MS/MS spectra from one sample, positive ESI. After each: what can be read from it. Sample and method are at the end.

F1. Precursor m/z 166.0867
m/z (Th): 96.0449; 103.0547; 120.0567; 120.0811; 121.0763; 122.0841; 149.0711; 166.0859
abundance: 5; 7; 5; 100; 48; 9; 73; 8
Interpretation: C9H12NO2+; most likely C9H11NO2 as [M+H]+. No structure assigned. Much of the strong signal is not assigned to this ion. RT = 7.5 min

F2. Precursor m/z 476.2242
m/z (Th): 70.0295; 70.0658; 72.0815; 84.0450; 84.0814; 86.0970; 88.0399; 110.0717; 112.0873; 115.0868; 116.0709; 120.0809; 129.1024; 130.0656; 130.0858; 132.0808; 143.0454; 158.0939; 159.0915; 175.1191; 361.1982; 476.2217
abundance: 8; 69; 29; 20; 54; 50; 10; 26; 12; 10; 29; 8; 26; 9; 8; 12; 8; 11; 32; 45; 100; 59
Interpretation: Small ions: 159.0915 C10H11N2+, 143.0454 C5H7N2O3+, 132.0808 C9H10N+, 130.0656 C9H8N+, 129.1024 C6H13N2O+, 120.0809 C8H10N+, 116.0709 C5H10NO2+, 115.0868 C5H11N2O+, 112.0873 C5H10N3+, 110.0717 C5H8N3+, 88.0399 C3H6NO2+, 86.0970 C5H12N+, 84.0814 C5H10N+, 84.0450 C4H6NO+, 72.0815 C4H10N+, 70.0658 C4H8N+. Formula candidates: C20H34N3O10+, score 0.16. RT = 7.5 min

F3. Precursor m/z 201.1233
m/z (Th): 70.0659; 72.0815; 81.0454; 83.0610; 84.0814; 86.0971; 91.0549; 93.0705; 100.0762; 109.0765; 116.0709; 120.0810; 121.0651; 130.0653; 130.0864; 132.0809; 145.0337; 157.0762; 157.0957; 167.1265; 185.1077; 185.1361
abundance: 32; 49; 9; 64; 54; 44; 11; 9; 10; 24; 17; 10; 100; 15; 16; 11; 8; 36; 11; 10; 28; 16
assignment: C4H8N+; C4H10N+; C4H5N2+; C4H7N2+; C5H10N+; C5H12N+; C7H7+; C7H9+; C5H10NO+; C6H9N2+; C5H10NO2+; C8H10N+; C8H9O+; C9H8N+; C6H12NO2+; -; -; -; -; -; -; -
Interpretation: Tentative composition C9H17N2O3+. (p = 0.84). RT = 7.5 min

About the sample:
Organism or sample type: Streptomyces cattleya
Mass spectrometer: Q Exactive
Study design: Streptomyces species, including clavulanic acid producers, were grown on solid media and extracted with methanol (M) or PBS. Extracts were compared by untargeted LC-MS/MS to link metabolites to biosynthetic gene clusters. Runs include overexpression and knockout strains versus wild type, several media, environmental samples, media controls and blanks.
Genotype: wild type
Extract: PBS
Medium: R5A
Title: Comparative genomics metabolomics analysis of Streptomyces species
